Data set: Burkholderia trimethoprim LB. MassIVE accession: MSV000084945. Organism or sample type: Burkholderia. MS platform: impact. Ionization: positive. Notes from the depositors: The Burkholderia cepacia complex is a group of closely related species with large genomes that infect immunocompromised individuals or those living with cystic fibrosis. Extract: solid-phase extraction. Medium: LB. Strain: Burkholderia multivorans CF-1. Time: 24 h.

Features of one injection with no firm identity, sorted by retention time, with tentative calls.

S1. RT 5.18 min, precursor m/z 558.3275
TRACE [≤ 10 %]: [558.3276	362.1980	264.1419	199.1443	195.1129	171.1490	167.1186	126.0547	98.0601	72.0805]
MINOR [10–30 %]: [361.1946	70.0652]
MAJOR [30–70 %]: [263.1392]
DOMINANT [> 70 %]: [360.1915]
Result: Likely CC(C)C(N)C(=O)NC(C(=O)N1CCCC1C(=O)N1CCCC1C(=O)NC(Cc1ccccc1)C(=O)O)C(C)C or a close isomer (C29H43N5O6, [M+H]+). Confidence 0.79.
Chance of each structure for C29H43N5O6 [M+H]+: CC(C)C(N)C(=O)NC(C(=O)N1CCCC1C(=O)N1CCCC1C(=O)NC(Cc1ccccc1)C(=O)O)C(C)C 0.79; not listed 0.21
Assigned peaks: 558.3276: C29H44N5O6+ (precursor); 360.1915: C19H26N3O4+; 263.1392: C14H19N2O3+; 171.1490: C9H19N2O+; 126.0547: C6H8NO2+; 70.0652: C4H8N+

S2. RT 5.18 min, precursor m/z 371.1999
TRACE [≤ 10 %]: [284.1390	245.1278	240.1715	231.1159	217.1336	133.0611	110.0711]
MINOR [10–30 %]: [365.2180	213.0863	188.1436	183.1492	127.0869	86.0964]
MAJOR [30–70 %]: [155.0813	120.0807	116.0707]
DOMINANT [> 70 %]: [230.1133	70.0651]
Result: Small ions: 155.0813 C7H11N2O2+, 127.0869 C6H11N2O+, 120.0807 C8H10N+, 116.0707 C5H10NO2+, 110.0711 C5H8N3+, 86.0964 C5H12N+, 70.0651 C4H8N+. Possible markers: 120.0807 (phenylalanine immonium), 70.0651 (proline immonium).

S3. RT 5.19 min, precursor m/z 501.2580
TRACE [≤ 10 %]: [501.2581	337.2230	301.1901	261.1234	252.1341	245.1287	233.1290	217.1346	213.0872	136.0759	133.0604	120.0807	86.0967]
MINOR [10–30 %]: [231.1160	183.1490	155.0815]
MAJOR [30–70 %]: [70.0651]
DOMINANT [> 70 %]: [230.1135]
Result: Small ions: 155.0815 C7H11N2O2+, 136.0759 C8H10NO+, 120.0807 C8H10N+, 70.0651 C4H8N+. Possible markers: 70.0651 (proline immonium).

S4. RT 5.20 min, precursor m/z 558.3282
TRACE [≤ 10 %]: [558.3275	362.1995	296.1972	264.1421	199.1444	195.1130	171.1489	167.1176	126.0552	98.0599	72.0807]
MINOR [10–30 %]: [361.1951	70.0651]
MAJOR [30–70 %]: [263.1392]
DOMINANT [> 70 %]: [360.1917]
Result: Likely CC(C)C(N)C(=O)NC(C(=O)N1CCCC1C(=O)N1CCCC1C(=O)NC(Cc1ccccc1)C(=O)O)C(C)C or a close isomer (C29H43N5O6, [M+H]+). Confidence 0.79.
Chance of each structure for C29H43N5O6 [M+H]+: CC(C)C(N)C(=O)NC(C(=O)N1CCCC1C(=O)N1CCCC1C(=O)NC(Cc1ccccc1)C(=O)O)C(C)C 0.79; not listed 0.21
Assigned peaks: 558.3275: C29H44N5O6+ (precursor); 360.1917: C19H26N3O4+; 263.1392: C14H19N2O3+; 171.1489: C9H19N2O+; 126.0552: C6H8NO2+; 70.0651: C4H8N+

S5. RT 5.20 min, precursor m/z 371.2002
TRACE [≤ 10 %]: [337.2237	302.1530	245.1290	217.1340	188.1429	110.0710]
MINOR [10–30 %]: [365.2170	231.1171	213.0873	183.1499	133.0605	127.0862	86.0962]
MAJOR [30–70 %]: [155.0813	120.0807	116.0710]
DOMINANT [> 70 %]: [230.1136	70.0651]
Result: Small ions: 155.0813 C7H11N2O2+, 127.0862 C6H11N2O+, 120.0807 C8H10N+, 116.0710 C5H10NO2+, 110.0710 C5H8N3+, 86.0962 C5H12N+, 70.0651 C4H8N+. Possible markers: 120.0807 (phenylalanine immonium), 70.0651 (proline immonium).

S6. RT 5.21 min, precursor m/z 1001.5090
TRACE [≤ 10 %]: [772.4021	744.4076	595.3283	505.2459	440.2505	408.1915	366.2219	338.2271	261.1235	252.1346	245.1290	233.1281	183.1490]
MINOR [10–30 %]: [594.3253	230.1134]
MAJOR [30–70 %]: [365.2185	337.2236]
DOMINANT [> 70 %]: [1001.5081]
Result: Tentatively CCC(C)C(NC(=O)C1CCCN1C(=O)CNC(=O)C1CCCN1C(=O)C(Cc1ccccc1)NC(=O)C1CCCN1C(=O)C(N)Cc1ccc(O)cc1)C(=O)N1CCCC1C(=O)NC(CC(N)=O)C(=O)O or a related isomer (C50H68N10O12, [M+H]+). Confidence 0.51.
Chance of each structure for C50H68N10O12 [M+H]+: CCC(C)C(NC(=O)C1CCCN1C(=O)CNC(=O)C1CCCN1C(=O)C(Cc1ccccc1)NC(=O)C1CCCN1C(=O)C(N)Cc1ccc(O)cc1)C(=O)N1CCCC1C(=O)NC(CC(N)=O)C(=O)O 0.38; not listed 0.62
Assigned peaks: 1001.5081: C50H69N10O12+ (precursor); 408.1915: C23H26N3O4+; 337.2236: C17H29N4O3+; 261.1235: C14H17N2O3+; 252.1346: C12H18N3O3+; 245.1290: C14H17N2O2+; 233.1281: C13H17N2O2+; 230.1134: C9H16N3O4+; 183.1490: C10H19N2O+

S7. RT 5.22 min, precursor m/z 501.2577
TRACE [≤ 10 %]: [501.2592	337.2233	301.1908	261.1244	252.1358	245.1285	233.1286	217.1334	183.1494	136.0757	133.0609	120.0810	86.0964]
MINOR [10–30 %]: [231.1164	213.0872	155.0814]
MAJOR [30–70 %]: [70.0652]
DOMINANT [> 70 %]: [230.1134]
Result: Small ions: 155.0814 C7H11N2O2+, 136.0757 C8H10NO+, 70.0652 C4H8N+. Possible markers: 70.0652 (proline immonium).

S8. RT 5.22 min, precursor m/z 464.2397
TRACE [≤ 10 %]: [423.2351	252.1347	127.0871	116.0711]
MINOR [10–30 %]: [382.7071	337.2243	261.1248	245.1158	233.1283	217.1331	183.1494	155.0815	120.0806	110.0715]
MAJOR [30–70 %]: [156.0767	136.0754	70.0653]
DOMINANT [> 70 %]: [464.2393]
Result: Small ions: 156.0767 C6H10N3O2+, 155.0815 C7H11N2O2+, 136.0754 C8H10NO+, 120.0806 C8H10N+, 110.0715 C5H8N3+, 70.0653 C4H8N+. Possible markers: 136.0754 (tyrosine immonium), 120.0806 (phenylalanine immonium), 110.0715 (histidine immonium).

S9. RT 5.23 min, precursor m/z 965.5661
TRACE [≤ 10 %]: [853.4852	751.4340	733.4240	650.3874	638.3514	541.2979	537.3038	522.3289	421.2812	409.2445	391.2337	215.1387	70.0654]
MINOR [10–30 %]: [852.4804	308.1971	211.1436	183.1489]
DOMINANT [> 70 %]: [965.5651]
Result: Tentatively CCC(C)C(N)C(=O)N1CCCC1C(=O)N1CCCC1C(=O)NC(CC(C)C)C(=O)NC(C(=O)NC(CCC(N)=O)C(=O)NC(C(=O)N1CCCC1C(=O)NC(C(=O)O)C(C)C)C(C)O)C(C)O or a related isomer (C45H76N10O13, [M+H]+). Confidence 0.52.
Chance of each structure for C45H76N10O13 [M+H]+: CCC(C)C(N)C(=O)N1CCCC1C(=O)N1CCCC1C(=O)NC(CC(C)C)C(=O)NC(C(=O)NC(CCC(N)=O)C(=O)NC(C(=O)N1CCCC1C(=O)NC(C(=O)O)C(C)C)C(C)O)C(C)O 0.52; not listed 0.48
Assigned peaks: 965.5651: C45H77N10O13+ (precursor); 852.4804: C39H66N9O12+; 751.4340: C35H59N8O10+; 391.2337: C20H31N4O4+; 308.1971: C16H26N3O3+; 215.1387: C10H19N2O3+; 211.1436: C11H19N2O2+; 183.1489: C10H19N2O+; 70.0654: C4H8N+

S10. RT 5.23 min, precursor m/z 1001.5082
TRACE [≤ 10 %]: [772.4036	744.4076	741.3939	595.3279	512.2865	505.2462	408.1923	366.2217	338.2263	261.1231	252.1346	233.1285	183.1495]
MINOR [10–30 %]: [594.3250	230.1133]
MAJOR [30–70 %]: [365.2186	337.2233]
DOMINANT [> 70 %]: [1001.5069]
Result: Tentatively CCC(C)C(NC(=O)C1CCCN1C(=O)CNC(=O)C1CCCN1C(=O)C(Cc1ccccc1)NC(=O)C1CCCN1C(=O)C(N)Cc1ccc(O)cc1)C(=O)N1CCCC1C(=O)NC(CC(N)=O)C(=O)O or a related isomer (C50H68N10O12, [M+H]+). Confidence 0.51.
Chance of each structure for C50H68N10O12 [M+H]+: CCC(C)C(NC(=O)C1CCCN1C(=O)CNC(=O)C1CCCN1C(=O)C(Cc1ccccc1)NC(=O)C1CCCN1C(=O)C(N)Cc1ccc(O)cc1)C(=O)N1CCCC1C(=O)NC(CC(N)=O)C(=O)O 0.38; not listed 0.62
Assigned peaks: 1001.5069: C50H69N10O12+ (precursor); 594.3250: C27H44N7O8+; 337.2233: C17H29N4O3+; 261.1231: C14H17N2O3+; 252.1346: C12H18N3O3+; 233.1285: C13H17N2O2+; 230.1133: C9H16N3O4+; 183.1495: C10H19N2O+

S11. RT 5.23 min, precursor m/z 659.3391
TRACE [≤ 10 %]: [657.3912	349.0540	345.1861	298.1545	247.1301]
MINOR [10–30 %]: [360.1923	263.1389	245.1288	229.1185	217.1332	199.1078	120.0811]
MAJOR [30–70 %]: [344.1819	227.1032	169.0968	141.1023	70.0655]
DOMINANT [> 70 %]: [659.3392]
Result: Likely formula C32H46N6O9 ([M+H]+, ion C32H47N6O9+). Confidence 0.90.
Assigned peaks: 659.3392: C32H47N6O9+ (precursor); 360.1923: C19H26N3O4+; 349.0540: C14H11N3O8+•; 344.1819: C15H26N3O6+; 298.1545: C17H20N3O2+; 263.1389: C14H19N2O3+; 247.1301: C11H15N6O+; 245.1288: C14H17N2O2+; 229.1185: C10H17N2O4+; 217.1332: C13H17N2O+; 199.1078: C9H15N2O3+; 169.0968: C8H13N2O2+; 141.1023: C7H13N2O+; 120.0811: C8H10N+; 70.0655: C4H8N+

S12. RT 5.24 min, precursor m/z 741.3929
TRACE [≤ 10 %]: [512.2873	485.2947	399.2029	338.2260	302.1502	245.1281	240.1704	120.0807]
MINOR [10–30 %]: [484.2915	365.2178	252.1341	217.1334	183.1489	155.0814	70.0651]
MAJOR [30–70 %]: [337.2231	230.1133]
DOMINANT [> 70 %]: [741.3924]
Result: Likely formula C36H52N8O9 ([M+H]+, ion C36H53N8O9+). Confidence 0.88.
Chance of each structure for C36H52N8O9 [M+H]+: CCC(C)C(NC(=O)C1CCCN1C(=O)CNC(=O)C1CCCN1C(=O)C(N)Cc1ccccc1)C(=O)N1CCCC1C(=O)NC(CC(N)=O)C(=O)O 0.47; not listed 0.53
Assigned peaks: 741.3924: C36H53N8O9+ (precursor); 512.2873: C27H38N5O5+; 337.2231: C17H29N4O3+; 302.1502: C16H20N3O3+; 252.1341: C12H18N3O3+; 245.1281: C14H17N2O2+; 240.1704: C12H22N3O2+; 230.1133: C9H16N3O4+; 217.1334: C13H17N2O+; 183.1489: C10H19N2O+; 155.0814: C7H11N2O2+; 120.0807: C8H10N+; 70.0651: C4H8N+

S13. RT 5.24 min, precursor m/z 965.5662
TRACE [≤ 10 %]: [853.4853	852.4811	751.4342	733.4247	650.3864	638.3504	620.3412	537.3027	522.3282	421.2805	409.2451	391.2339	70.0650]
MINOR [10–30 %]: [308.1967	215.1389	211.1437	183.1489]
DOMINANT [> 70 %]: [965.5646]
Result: Tentatively CCC(C)C(N)C(=O)N1CCCC1C(=O)N1CCCC1C(=O)NC(CC(C)C)C(=O)NC(C(=O)NC(CCC(N)=O)C(=O)NC(C(=O)N1CCCC1C(=O)NC(C(=O)O)C(C)C)C(C)O)C(C)O or a related isomer (C45H76N10O13, [M+H]+). Confidence 0.52.
Chance of each structure for C45H76N10O13 [M+H]+: CCC(C)C(N)C(=O)N1CCCC1C(=O)N1CCCC1C(=O)NC(CC(C)C)C(=O)NC(C(=O)NC(CCC(N)=O)C(=O)NC(C(=O)N1CCCC1C(=O)NC(C(=O)O)C(C)C)C(C)O)C(C)O 0.52; not listed 0.48
Assigned peaks: 965.5646: C45H77N10O13+ (precursor); 852.4811: C39H66N9O12+; 751.4342: C35H59N8O10+; 308.1967: C16H26N3O3+; 215.1389: C10H19N2O3+; 211.1437: C11H19N2O2+; 183.1489: C10H19N2O+; 70.0650: C4H8N+

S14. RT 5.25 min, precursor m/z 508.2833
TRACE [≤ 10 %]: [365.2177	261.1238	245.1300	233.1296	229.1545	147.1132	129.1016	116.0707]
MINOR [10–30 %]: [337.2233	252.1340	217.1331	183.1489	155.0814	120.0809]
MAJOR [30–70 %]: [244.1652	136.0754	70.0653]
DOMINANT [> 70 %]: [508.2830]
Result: Small ions: 155.0814 C7H11N2O2+, 147.1132 C6H15N2O2+, 136.0754 C8H10NO+, 120.0809 C8H10N+, 116.0707 C5H10NO2+, 70.0653 C4H8N+. Possible markers: 136.0754 (tyrosine immonium), 120.0809 (phenylalanine immonium), 70.0653 (proline immonium).

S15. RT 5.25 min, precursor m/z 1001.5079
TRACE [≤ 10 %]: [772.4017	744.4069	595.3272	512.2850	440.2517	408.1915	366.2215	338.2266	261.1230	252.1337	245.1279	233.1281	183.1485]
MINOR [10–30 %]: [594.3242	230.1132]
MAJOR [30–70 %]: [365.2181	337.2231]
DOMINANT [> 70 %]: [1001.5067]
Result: Tentatively CCC(C)C(NC(=O)C1CCCN1C(=O)CNC(=O)C1CCCN1C(=O)C(Cc1ccccc1)NC(=O)C1CCCN1C(=O)C(N)Cc1ccc(O)cc1)C(=O)N1CCCC1C(=O)NC(CC(N)=O)C(=O)O or a related isomer (C50H68N10O12, [M+H]+). Likely class: Carboxylic acids and derivatives. Confidence 0.51.
Chance of each structure for C50H68N10O12 [M+H]+: CCC(C)C(NC(=O)C1CCCN1C(=O)CNC(=O)C1CCCN1C(=O)C(Cc1ccccc1)NC(=O)C1CCCN1C(=O)C(N)Cc1ccc(O)cc1)C(=O)N1CCCC1C(=O)NC(CC(N)=O)C(=O)O 0.38; not listed 0.62
Assigned peaks: 1001.5067: C50H69N10O12+ (precursor); 440.2517: C21H30N9O2+; 408.1915: C23H26N3O4+; 365.2181: C18H29N4O4+; 337.2231: C17H29N4O3+; 261.1230: C14H17N2O3+; 252.1337: C12H18N3O3+; 245.1279: C14H17N2O2+; 233.1281: C13H17N2O2+; 230.1132: C9H16N3O4+; 183.1485: C10H19N2O+

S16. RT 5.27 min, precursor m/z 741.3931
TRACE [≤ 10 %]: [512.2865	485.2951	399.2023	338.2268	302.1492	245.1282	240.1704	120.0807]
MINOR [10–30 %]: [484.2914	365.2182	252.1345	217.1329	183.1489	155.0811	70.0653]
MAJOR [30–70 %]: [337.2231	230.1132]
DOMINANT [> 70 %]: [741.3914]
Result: Likely formula C36H52N8O9 ([M+H]+, ion C36H53N8O9+). Confidence 0.88.
Chance of each structure for C36H52N8O9 [M+H]+: CCC(C)C(NC(=O)C1CCCN1C(=O)CNC(=O)C1CCCN1C(=O)C(N)Cc1ccccc1)C(=O)N1CCCC1C(=O)NC(CC(N)=O)C(=O)O 0.47; not listed 0.53
Assigned peaks: 741.3914: C36H53N8O9+ (precursor); 365.2182: C18H29N4O4+; 337.2231: C17H29N4O3+; 302.1492: C16H20N3O3+; 252.1345: C12H18N3O3+; 245.1282: C14H17N2O2+; 240.1704: C12H22N3O2+; 230.1132: C9H16N3O4+; 217.1329: C13H17N2O+; 183.1489: C10H19N2O+; 155.0811: C7H11N2O2+; 120.0807: C8H10N+; 70.0653: C4H8N+

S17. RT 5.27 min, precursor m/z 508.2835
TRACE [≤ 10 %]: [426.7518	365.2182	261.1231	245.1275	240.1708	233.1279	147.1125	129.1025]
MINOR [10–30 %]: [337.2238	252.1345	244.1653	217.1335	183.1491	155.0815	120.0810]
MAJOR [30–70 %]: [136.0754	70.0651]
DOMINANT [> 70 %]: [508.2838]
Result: Small ions: 155.0815 C7H11N2O2+, 147.1125 C6H15N2O2+, 136.0754 C8H10NO+, 129.1025 C6H13N2O+, 120.0810 C8H10N+, 70.0651 C4H8N+. Possible markers: 136.0754 (tyrosine immonium), 120.0810 (phenylalanine immonium), 70.0651 (proline immonium).

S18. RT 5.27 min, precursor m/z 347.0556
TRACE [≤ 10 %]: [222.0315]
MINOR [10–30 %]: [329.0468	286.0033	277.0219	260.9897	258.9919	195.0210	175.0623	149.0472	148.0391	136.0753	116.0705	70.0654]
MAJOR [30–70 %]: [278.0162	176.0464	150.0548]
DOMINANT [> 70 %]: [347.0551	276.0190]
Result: Likely formula C14H16Cl2N2O4 ([M+H]+, ion C14H17Cl2N2O4+). Confidence 0.78.
Chance of each structure for C14H16Cl2N2O4 [M+H]+: CC(N)C(=O)NC1c2cccc(O)c2C(=O)OC1(C)C(Cl)Cl 0.23; not listed 0.77
Assigned peaks: 347.0551: C14H17Cl2N2O4+ (precursor); 286.0033: C12H10Cl2NO3+ (C2H7NO lost); 276.0190: C11H12Cl2NO3+ (C3H5NO lost); 258.9919: C11H9Cl2O3+ (C3H8N2O lost); 222.0315: C11H9ClNO2+; 195.0210: C10H8ClO2+; 176.0464: C7H11ClNO2+; 175.0623: C7H12ClN2O+; 150.0548: C8H8NO2+; 149.0472: C5H10ClN2O+; 148.0391: C8H6NO2+; 136.0753: C8H10NO+; 116.0705: C5H10NO2+; 70.0654: C4H8N+

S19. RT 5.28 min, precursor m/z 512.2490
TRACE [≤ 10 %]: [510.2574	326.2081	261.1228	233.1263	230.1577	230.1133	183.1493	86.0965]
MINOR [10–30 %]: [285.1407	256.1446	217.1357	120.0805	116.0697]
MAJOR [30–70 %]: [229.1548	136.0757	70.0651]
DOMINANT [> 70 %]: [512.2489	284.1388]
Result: Small ions: 136.0757 C8H10NO+, 120.0805 C8H10N+, 86.0965 C5H12N+, 70.0651 C4H8N+. Possible markers: 136.0757 (tyrosine immonium), 120.0805 (phenylalanine immonium), 70.0651 (proline immonium).

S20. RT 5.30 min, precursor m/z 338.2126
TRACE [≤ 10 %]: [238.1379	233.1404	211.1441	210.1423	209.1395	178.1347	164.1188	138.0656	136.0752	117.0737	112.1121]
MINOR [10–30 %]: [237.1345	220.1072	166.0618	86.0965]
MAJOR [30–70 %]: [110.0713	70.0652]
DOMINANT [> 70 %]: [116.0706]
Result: Small ions: 116.0706 C5H10NO2+, 110.0713 C5H8N3+, 86.0965 C5H12N+, 70.0652 C4H8N+. Possible markers: 110.0713 (histidine immonium), 86.0965 (leucine or isoleucine immonium), 70.0652 (proline immonium).

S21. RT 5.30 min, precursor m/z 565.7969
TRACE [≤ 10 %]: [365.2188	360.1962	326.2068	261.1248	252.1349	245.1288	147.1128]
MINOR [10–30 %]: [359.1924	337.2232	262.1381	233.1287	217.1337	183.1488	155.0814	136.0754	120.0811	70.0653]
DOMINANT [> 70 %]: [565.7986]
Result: Small ions: 155.0814 C7H11N2O2+, 147.1128 C6H15N2O2+, 136.0754 C8H10NO+, 120.0811 C8H10N+, 70.0653 C4H8N+. Possible markers: 136.0754 (tyrosine immonium), 120.0811 (phenylalanine immonium), 70.0653 (proline immonium).

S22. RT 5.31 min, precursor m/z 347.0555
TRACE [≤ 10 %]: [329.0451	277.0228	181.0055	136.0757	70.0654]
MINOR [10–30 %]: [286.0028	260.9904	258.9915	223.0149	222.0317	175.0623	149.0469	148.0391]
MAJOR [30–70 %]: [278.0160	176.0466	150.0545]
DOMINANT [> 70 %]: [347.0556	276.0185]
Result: Likely formula C14H16Cl2N2O4 ([M+H]+, ion C14H17Cl2N2O4+). Confidence 0.78.
Chance of each structure for C14H16Cl2N2O4 [M+H]+: CC(N)C(=O)NC1c2cccc(O)c2C(=O)OC1(C)C(Cl)Cl 0.23; not listed 0.77
Assigned peaks: 347.0556: C14H17Cl2N2O4+ (precursor); 329.0451: C14H15Cl2N2O3+ (H2O lost); 286.0028: C12H10Cl2NO3+ (C2H7NO lost); 276.0185: C11H12Cl2NO3+ (C3H5NO lost); 258.9915: C11H9Cl2O3+ (C3H8N2O lost); 223.0149: C11H8ClO3+; 222.0317: C11H9ClNO2+; 181.0055: C9H6ClO2+; 176.0466: C7H11ClNO2+; 175.0623: C7H12ClN2O+; 150.0545: C8H8NO2+; 149.0469: C5H10ClN2O+; 148.0391: C8H6NO2+; 136.0757: C8H10NO+; 70.0654: C4H8N+

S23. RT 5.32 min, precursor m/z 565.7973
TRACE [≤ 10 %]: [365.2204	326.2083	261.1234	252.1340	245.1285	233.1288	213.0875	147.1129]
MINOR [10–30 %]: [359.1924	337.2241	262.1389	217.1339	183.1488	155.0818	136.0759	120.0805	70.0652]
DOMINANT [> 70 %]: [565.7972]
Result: Small ions: 155.0818 C7H11N2O2+, 147.1129 C6H15N2O2+, 136.0759 C8H10NO+, 120.0805 C8H10N+, 70.0652 C4H8N+. Possible markers: 136.0759 (tyrosine immonium), 120.0805 (phenylalanine immonium), 70.0652 (proline immonium).

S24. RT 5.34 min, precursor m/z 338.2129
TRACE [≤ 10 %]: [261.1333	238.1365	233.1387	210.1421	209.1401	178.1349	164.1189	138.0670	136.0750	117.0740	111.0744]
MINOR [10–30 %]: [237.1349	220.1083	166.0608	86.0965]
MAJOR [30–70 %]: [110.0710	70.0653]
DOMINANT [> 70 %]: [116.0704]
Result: Small ions: 116.0704 C5H10NO2+, 110.0710 C5H8N3+, 86.0965 C5H12N+, 70.0653 C4H8N+. Possible markers: 110.0710 (histidine immonium), 86.0965 (leucine or isoleucine immonium), 70.0653 (proline immonium).

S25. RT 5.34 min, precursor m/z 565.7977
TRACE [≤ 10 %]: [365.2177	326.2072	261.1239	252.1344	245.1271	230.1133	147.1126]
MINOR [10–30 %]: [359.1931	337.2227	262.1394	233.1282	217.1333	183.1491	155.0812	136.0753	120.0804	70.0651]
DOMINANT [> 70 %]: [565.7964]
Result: Small ions: 155.0812 C7H11N2O2+, 147.1126 C6H15N2O2+, 136.0753 C8H10NO+, 120.0804 C8H10N+, 70.0651 C4H8N+. Possible markers: 136.0753 (tyrosine immonium), 120.0804 (phenylalanine immonium), 70.0651 (proline immonium).
